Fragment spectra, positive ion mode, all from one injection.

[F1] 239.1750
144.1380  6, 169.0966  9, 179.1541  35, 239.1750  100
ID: Likely formula C13H22N2O2 ([M+H]+, ion C13H23N2O2+). Estimated probability 0.90. Elutes at 41 s.
Peak assignments: m/z 239.1750 C13H23N2O2+ precursor; m/z 179.1541 C11H19N2+; m/z 169.0966 C8H13N2O2+; m/z 144.1380 C8H18NO+

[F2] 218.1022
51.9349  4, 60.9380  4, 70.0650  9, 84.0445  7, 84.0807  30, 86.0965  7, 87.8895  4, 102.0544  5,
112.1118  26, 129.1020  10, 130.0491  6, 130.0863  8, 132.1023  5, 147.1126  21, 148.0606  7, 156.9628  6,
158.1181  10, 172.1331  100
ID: Ion formula probably C9H16NO5+. This spectrum alone may not be enough to confirm it. Much of the strong signal is not assigned to this ion. Elutes at 41 s.

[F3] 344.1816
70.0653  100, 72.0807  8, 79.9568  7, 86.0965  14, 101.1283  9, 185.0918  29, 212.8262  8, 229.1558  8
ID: [M+H]+ of C15H25N3O6; a weak lead is Asp-Pro-Ile, CCC(C)C(NC(=O)C1CCCN1C(=O)C(N)CC(=O)O)C(=O)O or something close to it. Estimated probability 0.52. Elutes at 88 s.
Peak assignments: m/z 185.0918 C8H13N2O3+; m/z 86.0965 C5H12N+; m/z 72.0807 C4H10N+; m/z 70.0653 C4H8N+
Structure candidates for C15H25N3O6 [M+H]+, most likely first: Asp-Pro-Ile, CCC(C)C(NC(=O)C1CCCN1C(=O)C(N)CC(=O)O)C(=O)O: 24%; Asp-Pro-Leu, CC(C)CC(NC(=O)C1CCCN1C(=O)C(N)CC(=O)O)C(=O)O: 16%; none of these: 60%

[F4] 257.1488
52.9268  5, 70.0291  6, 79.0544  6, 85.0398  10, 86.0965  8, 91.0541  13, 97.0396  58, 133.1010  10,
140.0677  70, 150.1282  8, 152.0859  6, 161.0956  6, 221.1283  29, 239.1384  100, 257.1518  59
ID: Neutral losses: H2O to 239.1384, 2 H2O to 221.1283. Fragments with one fitting formula: 150.1282 C10H16N+, 97.0396 C4H5N2O+, 91.0541 C7H7+, 86.0965 C5H12N+, 85.0398 C3H5N2O+, 79.0544 C6H7+, 70.0291 C3H4NO+. Elutes at 155 s.

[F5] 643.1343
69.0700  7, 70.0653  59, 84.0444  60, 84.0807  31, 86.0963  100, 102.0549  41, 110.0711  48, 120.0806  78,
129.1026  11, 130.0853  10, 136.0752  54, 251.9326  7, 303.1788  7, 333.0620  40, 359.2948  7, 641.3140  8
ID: Likely Sulfadimethoxine, COc1cc(NS(=O)(=O)c2ccc(N)cc2)nc(OC)n1 (C12H14N4O4S, [2M+Na]+). This ion alone may not settle the call. Estimated probability 0.74. Elutes at 218 s.
Peak assignments: m/z 136.0752 C8H10NO+; m/z 130.0853 C6H12NO2+; m/z 129.1026 C6H13N2O+; m/z 120.0806 C8H10N+; m/z 110.0711 C5H8N3+; m/z 102.0549 C4H8NO2+; m/z 86.0963 C5H12N+; m/z 84.0807 C5H10N+; m/z 84.0444 C4H6NO+; m/z 70.0653 C4H8N+; m/z 69.0700 C5H9+

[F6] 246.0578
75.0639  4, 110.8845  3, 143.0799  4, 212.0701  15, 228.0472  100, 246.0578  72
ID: Likely formula C13H11NO2S ([M+H]+, ion C13H12NO2S+). Estimated probability 0.72. Elutes at 234 s.
Peak assignments: m/z 246.0578 C13H12NO2S+ precursor; m/z 228.0472 C13H10NOS+; m/z 212.0701 C13H10NO2+
Structure candidates for C13H11NO2S [M+H]+, most likely first: 2-(2-aminophenyl)sulfanylbenzoic acid, Nc1ccccc1Sc1ccccc1C(=O)O: 33%; 2-[(4-Methylphenyl)thio]nicotinic acid, Cc1ccc(Sc2ncccc2C(=O)O)cc1: 6%; none of these: 61%

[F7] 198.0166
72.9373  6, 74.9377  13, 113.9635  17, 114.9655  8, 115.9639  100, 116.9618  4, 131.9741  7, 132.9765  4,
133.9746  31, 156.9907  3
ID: Reads as inorganic or metal-containing ion. Estimated probability 0.80. Elutes at 715 s.

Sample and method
Species: Rattus norvegicus
MS platform: Q Exactive
Extract: 50% MeOH
Setting: site NY
Method: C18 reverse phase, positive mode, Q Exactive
Material: cecum
Data set: CMI - SEED - Cecum Metabolomics
